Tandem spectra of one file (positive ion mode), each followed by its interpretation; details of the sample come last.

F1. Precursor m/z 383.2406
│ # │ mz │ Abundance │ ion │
│ 1 │ 81.0702 │ 37 │  │
│ 2 │ 107.0855 │ 33 │  │
│ 3 │ 136.0519 │ 83 │  │
│ 4 │ 149.0234 │ 36 │  │
│ 5 │ 151.0754 │ 999 │ C9H11O2+ │
│ 6 │ 165.0547 │ 696 │ C9H9O3+ │
│ 7 │ 186.0675 │ 105 │  │
│ 8 │ 189.0910 │ 131 │ C12H13O2+ │
│ 9 │ 217.0861 │ 254 │  │
│ 10 │ 355.1541 │ 343 │  │
│ 11 │ 383.2405 │ 899 │ C19H36NaO6+ precursor │
ID: Best ion formula, uncertain: C19H36NaO6+. Another ion of the same compound would help confirm this. Estimated probability 0.56. Elutes at 266 s.

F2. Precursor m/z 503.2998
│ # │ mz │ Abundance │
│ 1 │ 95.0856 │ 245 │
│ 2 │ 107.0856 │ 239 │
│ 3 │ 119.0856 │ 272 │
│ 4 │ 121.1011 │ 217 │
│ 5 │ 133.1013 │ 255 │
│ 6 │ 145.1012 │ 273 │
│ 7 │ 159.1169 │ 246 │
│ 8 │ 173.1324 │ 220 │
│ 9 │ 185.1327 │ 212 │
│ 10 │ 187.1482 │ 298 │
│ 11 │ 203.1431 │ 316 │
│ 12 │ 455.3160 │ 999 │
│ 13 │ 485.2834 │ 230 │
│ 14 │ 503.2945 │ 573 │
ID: Formula candidates: C29H43O7+, score 0.37. Fragments with one fitting formula: 119.0856 C9H11+, 107.0856 C8H11+, 95.0856 C7H11+. Elutes at 267 s.

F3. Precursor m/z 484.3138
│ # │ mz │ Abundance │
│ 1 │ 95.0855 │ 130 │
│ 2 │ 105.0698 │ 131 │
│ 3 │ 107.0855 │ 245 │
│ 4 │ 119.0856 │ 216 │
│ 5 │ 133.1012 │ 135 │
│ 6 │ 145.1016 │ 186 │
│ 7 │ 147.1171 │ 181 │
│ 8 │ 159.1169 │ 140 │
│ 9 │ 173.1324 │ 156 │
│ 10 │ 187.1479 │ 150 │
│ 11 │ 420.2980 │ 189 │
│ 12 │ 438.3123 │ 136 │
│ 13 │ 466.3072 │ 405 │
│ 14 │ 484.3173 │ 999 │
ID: Ion formula C30H43O5+; adduct and structure open. The selected precursor is its M+1 isotope peak. Estimated probability 0.93. Elutes at 267 s.

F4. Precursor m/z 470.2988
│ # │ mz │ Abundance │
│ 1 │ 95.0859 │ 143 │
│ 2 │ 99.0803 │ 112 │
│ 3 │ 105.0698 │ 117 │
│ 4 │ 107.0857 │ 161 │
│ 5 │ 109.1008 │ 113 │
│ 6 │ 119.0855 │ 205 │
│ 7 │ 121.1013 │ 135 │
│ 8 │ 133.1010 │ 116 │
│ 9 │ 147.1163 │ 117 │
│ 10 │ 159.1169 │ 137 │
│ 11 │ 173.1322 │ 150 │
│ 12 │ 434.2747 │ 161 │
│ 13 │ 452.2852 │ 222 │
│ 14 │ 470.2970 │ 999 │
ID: Fragments with one fitting formula: 119.0855 C9H11+, 109.1008 C8H13+, 107.0857 C8H11+, 105.0698 C8H9+, 99.0803 C6H11O+, 95.0859 C7H11+. Elutes at 267 s.

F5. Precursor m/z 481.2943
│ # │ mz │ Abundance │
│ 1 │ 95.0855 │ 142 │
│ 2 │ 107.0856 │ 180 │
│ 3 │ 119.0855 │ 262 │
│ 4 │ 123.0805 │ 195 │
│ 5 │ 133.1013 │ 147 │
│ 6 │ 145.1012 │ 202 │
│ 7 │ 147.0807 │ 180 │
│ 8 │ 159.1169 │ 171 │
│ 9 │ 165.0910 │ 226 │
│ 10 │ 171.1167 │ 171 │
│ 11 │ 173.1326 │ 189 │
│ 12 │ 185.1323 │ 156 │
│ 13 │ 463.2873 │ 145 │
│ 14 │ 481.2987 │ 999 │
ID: Formula candidates: C30H41O5+, score 0.65; C23H46O8P+, score 0.16; C22H45N2O7S+, score 0.14. If C30H41O5+: main product ions: 185.1323 C14H17+, 165.0910 C10H13O2+, 147.0807 C10H11O+, 123.0805 C8H11O+, 119.0855 C9H11+, 107.0856 C8H11+, 95.0855 C7H11+. Elutes at 267 s.

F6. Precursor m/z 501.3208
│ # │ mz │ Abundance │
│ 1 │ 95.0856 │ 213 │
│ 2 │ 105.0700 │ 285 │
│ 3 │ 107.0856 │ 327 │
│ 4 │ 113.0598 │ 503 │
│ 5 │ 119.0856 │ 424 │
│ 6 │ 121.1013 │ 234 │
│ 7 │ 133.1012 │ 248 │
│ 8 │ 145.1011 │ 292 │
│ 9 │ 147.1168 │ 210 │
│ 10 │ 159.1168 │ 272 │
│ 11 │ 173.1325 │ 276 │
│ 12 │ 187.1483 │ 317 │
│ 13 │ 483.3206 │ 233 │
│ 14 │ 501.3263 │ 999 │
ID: Formula candidates: C30H45O6+, score 0.78. If C30H45O6+: assigned ions: 187.1483 C14H19+, 119.0856 C9H11+, 113.0598 C6H9O2+, 107.0856 C8H11+, 105.0700 C8H9+, 95.0856 C7H11+. Elutes at 269 s.

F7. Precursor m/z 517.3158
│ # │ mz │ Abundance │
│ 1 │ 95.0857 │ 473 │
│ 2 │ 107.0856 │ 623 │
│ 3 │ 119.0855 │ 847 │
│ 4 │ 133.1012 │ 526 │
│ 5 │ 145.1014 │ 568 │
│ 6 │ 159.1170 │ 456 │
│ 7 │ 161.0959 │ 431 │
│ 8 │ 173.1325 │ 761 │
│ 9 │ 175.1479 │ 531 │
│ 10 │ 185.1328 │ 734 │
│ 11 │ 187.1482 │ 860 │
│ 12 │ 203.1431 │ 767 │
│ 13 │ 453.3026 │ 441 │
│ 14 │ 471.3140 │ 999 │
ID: Fragments with one fitting formula: 119.0855 C9H11+, 107.0856 C8H11+, 95.0857 C7H11+. Elutes at 269 s.

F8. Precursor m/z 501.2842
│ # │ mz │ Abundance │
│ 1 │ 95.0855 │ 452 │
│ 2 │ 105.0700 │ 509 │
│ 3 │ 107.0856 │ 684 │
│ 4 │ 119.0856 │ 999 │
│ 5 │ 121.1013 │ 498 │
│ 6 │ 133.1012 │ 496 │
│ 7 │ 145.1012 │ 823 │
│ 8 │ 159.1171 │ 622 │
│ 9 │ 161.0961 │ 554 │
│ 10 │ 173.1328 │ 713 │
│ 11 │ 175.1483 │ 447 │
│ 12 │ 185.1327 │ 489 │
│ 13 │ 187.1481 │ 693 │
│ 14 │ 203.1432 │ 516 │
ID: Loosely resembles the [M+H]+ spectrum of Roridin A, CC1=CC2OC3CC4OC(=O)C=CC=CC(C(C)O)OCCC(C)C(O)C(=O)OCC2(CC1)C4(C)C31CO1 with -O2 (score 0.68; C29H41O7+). Formula candidates: C29H41O7+, score 0.41. Fragments with one fitting formula: 119.0856 C9H11+, 107.0856 C8H11+, 105.0700 C8H9+, 95.0855 C7H11+. Elutes at 270 s.

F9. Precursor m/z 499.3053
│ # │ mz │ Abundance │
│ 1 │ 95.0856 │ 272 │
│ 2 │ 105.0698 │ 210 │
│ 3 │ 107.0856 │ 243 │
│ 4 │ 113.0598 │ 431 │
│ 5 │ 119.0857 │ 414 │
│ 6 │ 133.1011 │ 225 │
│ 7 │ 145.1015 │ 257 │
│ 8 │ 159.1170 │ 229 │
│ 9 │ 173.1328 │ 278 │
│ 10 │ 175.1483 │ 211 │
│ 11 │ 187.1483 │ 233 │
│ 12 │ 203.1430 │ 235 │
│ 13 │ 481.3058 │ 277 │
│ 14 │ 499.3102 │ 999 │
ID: Formula candidates: C30H43O6+, score 0.78. If C30H43O6+: fragment formulas: 203.1430 C14H19O+, 187.1483 C14H19+, 175.1483 C13H19+, 119.0857 C9H11+, 113.0598 C6H9O2+, 107.0856 C8H11+, 105.0698 C8H9+, 95.0856 C7H11+. Elutes at 270 s.

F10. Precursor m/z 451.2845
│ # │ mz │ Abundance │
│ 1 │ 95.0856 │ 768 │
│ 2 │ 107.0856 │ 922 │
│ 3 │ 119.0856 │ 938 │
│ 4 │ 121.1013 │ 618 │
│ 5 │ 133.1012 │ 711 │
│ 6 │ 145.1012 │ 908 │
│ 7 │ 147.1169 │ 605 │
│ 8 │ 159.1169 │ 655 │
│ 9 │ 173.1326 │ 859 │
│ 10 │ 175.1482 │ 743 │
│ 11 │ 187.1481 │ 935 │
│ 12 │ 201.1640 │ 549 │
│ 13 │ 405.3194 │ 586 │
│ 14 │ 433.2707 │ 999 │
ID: Fragments with one fitting formula: 119.0856 C9H11+, 107.0856 C8H11+, 95.0856 C7H11+. Elutes at 273 s.

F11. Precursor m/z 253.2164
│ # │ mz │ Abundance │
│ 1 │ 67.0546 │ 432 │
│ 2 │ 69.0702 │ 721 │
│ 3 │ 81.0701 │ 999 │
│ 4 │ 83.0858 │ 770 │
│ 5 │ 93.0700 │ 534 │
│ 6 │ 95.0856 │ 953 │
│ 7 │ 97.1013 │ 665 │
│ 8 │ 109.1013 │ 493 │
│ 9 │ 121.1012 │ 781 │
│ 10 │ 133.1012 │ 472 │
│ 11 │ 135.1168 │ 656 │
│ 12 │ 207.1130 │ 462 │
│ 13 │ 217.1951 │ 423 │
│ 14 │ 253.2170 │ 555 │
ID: Precursor loses 2 H2O to 217.1951. Fragments with one fitting formula: 109.1013 C8H13+, 97.1013 C7H13+, 95.0856 C7H11+, 93.0700 C7H9+, 83.0858 C6H11+, 81.0701 C6H9+, 69.0702 C5H9+, 67.0546 C5H7+. Elutes at 276 s.

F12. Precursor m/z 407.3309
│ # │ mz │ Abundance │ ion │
│ 1 │ 95.0856 │ 197 │ C7H11+ │
│ 2 │ 107.0855 │ 197 │ C8H11+ │
│ 3 │ 109.1013 │ 177 │ C8H13+ │
│ 4 │ 119.0856 │ 181 │ C9H11+ │
│ 5 │ 121.1013 │ 209 │  │
│ 6 │ 133.1012 │ 157 │  │
│ 7 │ 145.1014 │ 176 │  │
│ 8 │ 173.1327 │ 155 │  │
│ 9 │ 187.1483 │ 611 │ C14H19+ │
│ 10 │ 199.1482 │ 157 │ C15H19+ │
│ 11 │ 201.1640 │ 218 │ C15H21+ │
│ 12 │ 213.1640 │ 257 │ C16H21+ │
│ 13 │ 377.0998 │ 999 │  │
│ 14 │ 407.3323 │ 630 │ C29H43O+ precursor │
ID: Ion formula C29H43O+; adduct and structure open. Likely class: Prenol lipids. Estimated probability 0.95. Elutes at 278 s.

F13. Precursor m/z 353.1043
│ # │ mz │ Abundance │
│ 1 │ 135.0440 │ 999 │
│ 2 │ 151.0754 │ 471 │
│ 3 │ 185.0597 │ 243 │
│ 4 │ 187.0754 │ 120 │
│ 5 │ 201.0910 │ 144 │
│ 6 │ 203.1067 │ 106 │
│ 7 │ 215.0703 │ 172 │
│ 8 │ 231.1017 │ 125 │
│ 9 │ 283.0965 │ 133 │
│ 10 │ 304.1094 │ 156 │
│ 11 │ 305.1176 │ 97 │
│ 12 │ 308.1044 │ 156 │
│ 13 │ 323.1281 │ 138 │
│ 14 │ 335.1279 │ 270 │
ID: Likely calcium adduct ion: CaC17H22O4Na+. Estimated probability 0.61. Elutes at 283 s.

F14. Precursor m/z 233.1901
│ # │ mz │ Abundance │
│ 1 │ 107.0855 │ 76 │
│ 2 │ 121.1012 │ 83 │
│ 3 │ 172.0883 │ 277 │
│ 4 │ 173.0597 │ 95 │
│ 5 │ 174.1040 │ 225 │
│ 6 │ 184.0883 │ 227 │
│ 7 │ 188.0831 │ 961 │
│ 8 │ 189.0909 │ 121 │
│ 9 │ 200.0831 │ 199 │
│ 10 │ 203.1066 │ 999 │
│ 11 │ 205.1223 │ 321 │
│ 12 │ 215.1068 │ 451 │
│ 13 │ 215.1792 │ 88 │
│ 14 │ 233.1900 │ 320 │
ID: Ion formula C16H25O+; adduct and structure open. Much of the strong signal is not assigned to this ion. Elutes at 283 s.

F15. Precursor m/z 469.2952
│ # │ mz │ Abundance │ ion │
│ 1 │ 95.0856 │ 828 │ C7H11+ │
│ 2 │ 107.0855 │ 810 │ C8H11+ │
│ 3 │ 109.1012 │ 580 │ C8H13+ │
│ 4 │ 119.0856 │ 999 │ C9H11+ │
│ 5 │ 121.1012 │ 714 │  │
│ 6 │ 133.1012 │ 695 │  │
│ 7 │ 145.1011 │ 705 │  │
│ 8 │ 159.1170 │ 638 │  │
│ 9 │ 173.1325 │ 633 │  │
│ 10 │ 185.1325 │ 640 │ C14H17+ │
│ 11 │ 187.1483 │ 974 │ C14H19+ │
│ 12 │ 189.1638 │ 540 │ C14H21+ │
│ 13 │ 199.1481 │ 550 │ C15H19+ │
│ 14 │ 201.1639 │ 968 │ C15H21+ │
ID: Best ion formula, uncertain: C29H41O5+. Estimated probability 0.53. Elutes at 284 s.

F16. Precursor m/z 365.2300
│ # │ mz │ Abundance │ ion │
│ 1 │ 69.0703 │ 61 │ C5H9+ │
│ 2 │ 81.0702 │ 36 │ C6H9+ │
│ 3 │ 95.0858 │ 49 │ C7H11+ │
│ 4 │ 107.0855 │ 49 │ C8H11+ │
│ 5 │ 109.1010 │ 31 │ C8H13+ │
│ 6 │ 121.1013 │ 43 │  │
│ 7 │ 133.1012 │ 32 │  │
│ 8 │ 145.1011 │ 37 │  │
│ 9 │ 197.1325 │ 39 │ C15H17+ │
│ 10 │ 253.1588 │ 63 │  │
│ 11 │ 254.1666 │ 115 │  │
│ 12 │ 255.1743 │ 86 │ C18H23O+ │
│ 13 │ 307.2404 │ 33 │  │
│ 14 │ 365.2305 │ 999 │ C19H34NaO5+ precursor │
ID: Best ion formula, uncertain: C19H34NaO5+. Another ion of the same compound would help confirm this. Estimated probability 0.82. Elutes at 285 s.

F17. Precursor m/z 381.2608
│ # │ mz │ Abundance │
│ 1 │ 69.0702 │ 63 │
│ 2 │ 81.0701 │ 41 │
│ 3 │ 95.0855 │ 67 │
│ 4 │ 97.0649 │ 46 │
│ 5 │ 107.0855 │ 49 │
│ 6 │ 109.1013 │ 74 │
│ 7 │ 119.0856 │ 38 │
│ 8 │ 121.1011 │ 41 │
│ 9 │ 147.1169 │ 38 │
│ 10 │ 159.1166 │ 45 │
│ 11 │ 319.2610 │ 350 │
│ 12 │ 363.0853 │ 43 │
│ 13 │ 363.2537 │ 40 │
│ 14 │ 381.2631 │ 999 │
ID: Formula candidates: C20H38NaO5+, score 0.15. Fragments with one fitting formula: 119.0856 C9H11+, 109.1013 C8H13+, 107.0855 C8H11+, 97.0649 C6H9O+, 95.0855 C7H11+, 81.0701 C6H9+, 69.0702 C5H9+. Elutes at 289 s.

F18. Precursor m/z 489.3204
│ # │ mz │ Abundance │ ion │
│ 1 │ 95.0856 │ 345 │ C7H11+ │
│ 2 │ 107.0856 │ 481 │ C8H11+ │
│ 3 │ 109.1013 │ 306 │ C8H13+ │
│ 4 │ 119.0856 │ 433 │ C9H11+ │
│ 5 │ 121.1011 │ 269 │  │
│ 6 │ 133.1010 │ 296 │  │
│ 7 │ 135.1169 │ 277 │  │
│ 8 │ 145.1012 │ 322 │  │
│ 9 │ 147.1170 │ 294 │  │
│ 10 │ 159.1169 │ 271 │  │
│ 11 │ 161.1326 │ 262 │  │
│ 12 │ 173.1327 │ 489 │  │
│ 13 │ 453.3007 │ 237 │ C29H41O4+ (2 H2O lost) │
│ 14 │ 489.3208 │ 999 │ C29H45O6+ precursor │
ID: Best ion formula, uncertain: C29H45O6+. This scan alone may not settle the call. Estimated probability 0.74. Elutes at 289 s.

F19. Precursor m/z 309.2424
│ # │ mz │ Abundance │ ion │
│ 1 │ 67.0546 │ 506 │ C5H7+ │
│ 2 │ 69.0702 │ 781 │ C5H9+ │
│ 3 │ 79.0545 │ 341 │ C6H7+ │
│ 4 │ 81.0701 │ 999 │ C6H9+ │
│ 5 │ 93.0699 │ 615 │ C7H9+ │
│ 6 │ 95.0856 │ 758 │ C7H11+ │
│ 7 │ 107.0856 │ 540 │ C8H11+ │
│ 8 │ 109.1012 │ 292 │ C8H13+ │
│ 9 │ 121.1012 │ 873 │  │
│ 10 │ 125.0961 │ 542 │ C8H13O+ │
│ 11 │ 135.1168 │ 824 │  │
│ 12 │ 147.1169 │ 396 │  │
│ 13 │ 277.2162 │ 654 │ C18H29O2+ (CH4O lost) │
│ 14 │ 309.2434 │ 457 │ C19H33O3+ precursor │
ID: Tentatively the lipid FA 18:3;O methyl ester (C19H32O3, [M+H]+). Estimated probability 0.63. Elutes at 292 s.

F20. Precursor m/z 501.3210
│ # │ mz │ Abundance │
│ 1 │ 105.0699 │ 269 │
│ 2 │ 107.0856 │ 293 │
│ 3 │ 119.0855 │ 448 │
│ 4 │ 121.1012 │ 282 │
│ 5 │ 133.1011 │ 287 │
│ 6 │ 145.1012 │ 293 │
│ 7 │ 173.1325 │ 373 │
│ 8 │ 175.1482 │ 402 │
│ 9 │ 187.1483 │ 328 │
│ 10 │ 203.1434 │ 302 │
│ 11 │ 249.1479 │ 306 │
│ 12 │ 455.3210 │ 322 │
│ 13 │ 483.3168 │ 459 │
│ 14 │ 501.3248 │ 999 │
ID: Fragments with one fitting formula: 119.0855 C9H11+, 107.0856 C8H11+, 105.0699 C8H9+. Elutes at 293 s.

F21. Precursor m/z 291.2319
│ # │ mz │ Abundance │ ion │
│ 1 │ 67.0546 │ 484 │ C5H7+ │
│ 2 │ 79.0544 │ 550 │ C6H7+ │
│ 3 │ 81.0701 │ 960 │ C6H9+ │
│ 4 │ 93.0700 │ 670 │ C7H9+ │
│ 5 │ 95.0856 │ 617 │ C7H11+ │
│ 6 │ 107.0856 │ 603 │ C8H11+ │
│ 7 │ 119.0855 │ 791 │ C9H11+ │
│ 8 │ 121.1012 │ 691 │  │
│ 9 │ 125.0961 │ 617 │ C8H13O+ │
│ 10 │ 135.1168 │ 620 │  │
│ 11 │ 145.1012 │ 516 │  │
│ 12 │ 147.0804 │ 563 │ C10H11O+ │
│ 13 │ 245.1901 │ 931 │ C17H25O+ (C2H6O lost) │
│ 14 │ 273.1849 │ 999 │  │
ID: Ion formula C19H31O2+; adduct and structure open. Likely class: Fatty Acyls. Estimated probability 1.00. Elutes at 294 s.

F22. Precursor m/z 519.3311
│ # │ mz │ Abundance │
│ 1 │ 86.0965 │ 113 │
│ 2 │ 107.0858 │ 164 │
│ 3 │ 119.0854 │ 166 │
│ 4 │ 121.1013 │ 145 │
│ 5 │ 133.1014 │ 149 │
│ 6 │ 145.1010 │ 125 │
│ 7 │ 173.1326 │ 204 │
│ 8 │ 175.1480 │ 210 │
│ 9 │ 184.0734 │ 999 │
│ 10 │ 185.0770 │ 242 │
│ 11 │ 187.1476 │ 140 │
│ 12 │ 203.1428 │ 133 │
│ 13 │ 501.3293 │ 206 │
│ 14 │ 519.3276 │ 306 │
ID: Fragments with one fitting formula: 119.0854 C9H11+, 107.0858 C8H11+, 86.0965 C5H12N+. Elutes at 295 s.

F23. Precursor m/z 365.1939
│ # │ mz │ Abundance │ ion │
│ 1 │ 81.0700 │ 72 │ C6H9+ │
│ 2 │ 95.0856 │ 70 │ C7H11+ │
│ 3 │ 107.0855 │ 63 │ C8H11+ │
│ 4 │ 121.1010 │ 62 │  │
│ 5 │ 135.0780 │ 62 │ C7H12NaO+ │
│ 6 │ 159.1168 │ 68 │  │
│ 7 │ 191.1044 │ 198 │ C10H16NaO2+ │
│ 8 │ 207.0997 │ 148 │ C10H16NaO3+ │
│ 9 │ 219.0993 │ 999 │ C11H16NaO3+ │
│ 10 │ 247.0938 │ 79 │ C12H16NaO4+ │
│ 11 │ 277.1049 │ 276 │ C13H18NaO5+ (C5H12O lost) │
│ 12 │ 331.1873 │ 107 │  │
│ 13 │ 347.1826 │ 68 │ C18H28NaO5+ (H2O lost) │
│ 14 │ 365.1917 │ 210 │ C18H30NaO6+ precursor │
ID: Best ion formula, uncertain: C18H30NaO6+. Estimated probability 0.80. Elutes at 298 s.

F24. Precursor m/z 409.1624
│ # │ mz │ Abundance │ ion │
│ 1 │ 81.0700 │ 200 │ C6H9+ │
│ 2 │ 93.0700 │ 132 │ C7H9+ │
│ 3 │ 95.0855 │ 233 │ C7H11+ │
│ 4 │ 107.0855 │ 185 │ C8H11+ │
│ 5 │ 109.1012 │ 159 │ C8H13+ │
│ 6 │ 119.0855 │ 177 │ C9H11+ │
│ 7 │ 121.1013 │ 178 │  │
│ 8 │ 133.1009 │ 146 │  │
│ 9 │ 145.1008 │ 156 │  │
│ 10 │ 147.1167 │ 115 │  │
│ 11 │ 173.1323 │ 127 │  │
│ 12 │ 175.1480 │ 138 │ C13H19+ │
│ 13 │ 299.1471 │ 180 │  │
│ 14 │ 409.1666 │ 999 │ C22H26NaO6+ precursor │
ID: [M+Na]+ of C22H26O6; best candidate, uncertain: Arctigenin methyl ether, COc1ccc(CC2COC(=O)C2Cc2ccc(OC)c(OC)c2)cc1OC. Another ion of the same compound would help confirm this. Estimated probability 0.59. Elutes at 302 s.

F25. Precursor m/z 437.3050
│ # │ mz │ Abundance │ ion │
│ 1 │ 95.0856 │ 999 │ C7H11+ │
│ 2 │ 107.0856 │ 790 │ C8H11+ │
│ 3 │ 109.1013 │ 606 │ C8H13+ │
│ 4 │ 119.0856 │ 859 │ C9H11+ │
│ 5 │ 121.1012 │ 676 │  │
│ 6 │ 133.1012 │ 634 │  │
│ 7 │ 145.1012 │ 648 │  │
│ 8 │ 147.1169 │ 574 │  │
│ 9 │ 159.1169 │ 574 │  │
│ 10 │ 173.1326 │ 614 │  │
│ 11 │ 175.1481 │ 584 │ C13H19+ │
│ 12 │ 187.1482 │ 621 │ C14H19+ │
│ 13 │ 201.1638 │ 926 │ C15H21+ │
│ 14 │ 203.1794 │ 628 │ C15H23+ │
ID: Ion formula C29H41O3+; adduct and structure open. This scan alone may not settle the call. Estimated probability 0.96. Elutes at 306 s.

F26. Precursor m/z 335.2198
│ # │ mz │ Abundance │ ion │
│ 1 │ 67.0546 │ 100 │ C5H7+ │
│ 2 │ 81.0701 │ 180 │ C6H9+ │
│ 3 │ 83.0858 │ 71 │ C6H11+ │
│ 4 │ 93.0700 │ 126 │ C7H9+ │
│ 5 │ 95.0854 │ 202 │ C7H11+ │
│ 6 │ 105.0699 │ 88 │ C8H9+ │
│ 7 │ 107.0855 │ 104 │ C8H11+ │
│ 8 │ 109.1011 │ 124 │ C8H13+ │
│ 9 │ 119.0857 │ 89 │ C9H11+ │
│ 10 │ 121.1012 │ 95 │  │
│ 11 │ 133.1013 │ 73 │  │
│ 12 │ 145.1013 │ 75 │  │
│ 13 │ 147.1170 │ 68 │  │
│ 14 │ 335.2192 │ 999 │ C18H32NaO4+ precursor │
ID: Ion C18H32NaO4+, likely [M+Na]+ of C18H32O4; structure open. Estimated probability 0.87. Elutes at 311 s.

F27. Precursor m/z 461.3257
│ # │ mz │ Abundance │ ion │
│ 1 │ 81.0701 │ 549 │ C6H9+ │
│ 2 │ 93.0699 │ 463 │ C7H9+ │
│ 3 │ 95.0856 │ 531 │ C7H11+ │
│ 4 │ 107.0855 │ 605 │ C8H11+ │
│ 5 │ 119.0857 │ 599 │ C9H11+ │
│ 6 │ 121.1010 │ 475 │  │
│ 7 │ 133.1013 │ 432 │  │
│ 8 │ 145.1012 │ 581 │  │
│ 9 │ 149.1326 │ 627 │ C11H17+ │
│ 10 │ 157.1016 │ 410 │  │
│ 11 │ 159.1167 │ 542 │  │
│ 12 │ 173.1326 │ 679 │  │
│ 13 │ 407.2934 │ 500 │ C28H39O2+ (3 H2O lost) │
│ 14 │ 443.3174 │ 999 │  │
ID: Best ion formula, uncertain: C28H45O5+. Estimated probability 0.82. Elutes at 313 s.

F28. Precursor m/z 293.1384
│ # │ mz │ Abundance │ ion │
│ 1 │ 55.0548 │ 299 │ C4H7+ │
│ 2 │ 67.0546 │ 367 │ C5H7+ │
│ 3 │ 81.0701 │ 488 │ C6H9+ │
│ 4 │ 93.0699 │ 364 │ C7H9+ │
│ 5 │ 95.0492 │ 510 │ C6H7O+ │
│ 6 │ 95.0856 │ 332 │ C7H11+ │
│ 7 │ 107.0491 │ 300 │ C7H7O+ │
│ 8 │ 107.0855 │ 404 │ C8H11+ │
│ 9 │ 121.1011 │ 284 │  │
│ 10 │ 149.0961 │ 603 │ C10H13O+ │
│ 11 │ 163.1119 │ 347 │ C11H15O+ │
│ 12 │ 223.0967 │ 795 │ C12H15O4+ (C4H6O lost) │
│ 13 │ 261.1123 │ 758 │ C15H17O4+ (CH4O lost) │
│ 14 │ 275.2008 │ 999 │  │
ID: Best ion formula, uncertain: C16H21O5+. Estimated probability 0.78. Elutes at 314 s.

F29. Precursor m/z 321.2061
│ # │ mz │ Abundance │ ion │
│ 1 │ 57.0704 │ 189 │ C4H9+ │
│ 2 │ 85.0650 │ 223 │ C5H9O+ │
│ 3 │ 121.0649 │ 232 │ C8H9O+ │
│ 4 │ 135.0441 │ 136 │ C8H7O2+ │
│ 5 │ 149.0598 │ 559 │ C9H9O2+ │
│ 6 │ 161.0599 │ 236 │ C10H9O2+ │
│ 7 │ 163.0390 │ 204 │ C9H7O3+ │
│ 8 │ 175.0391 │ 430 │ C10H7O3+ │
│ 9 │ 177.0911 │ 550 │ C11H13O2+ │
│ 10 │ 205.1224 │ 441 │ C13H17O2+ │
│ 11 │ 289.1802 │ 128 │ C18H25O3+ (CH4O lost) │
│ 12 │ 293.1173 │ 216 │  │
│ 13 │ 303.1017 │ 999 │  │
│ 14 │ 321.2057 │ 151 │ C19H29O4+ precursor │
ID: Best ion formula, uncertain: C19H29O4+. Estimated probability 0.84. Elutes at 319 s.

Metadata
Source given for the study: environmental samples
Acquired on: Q Exactive
Preparation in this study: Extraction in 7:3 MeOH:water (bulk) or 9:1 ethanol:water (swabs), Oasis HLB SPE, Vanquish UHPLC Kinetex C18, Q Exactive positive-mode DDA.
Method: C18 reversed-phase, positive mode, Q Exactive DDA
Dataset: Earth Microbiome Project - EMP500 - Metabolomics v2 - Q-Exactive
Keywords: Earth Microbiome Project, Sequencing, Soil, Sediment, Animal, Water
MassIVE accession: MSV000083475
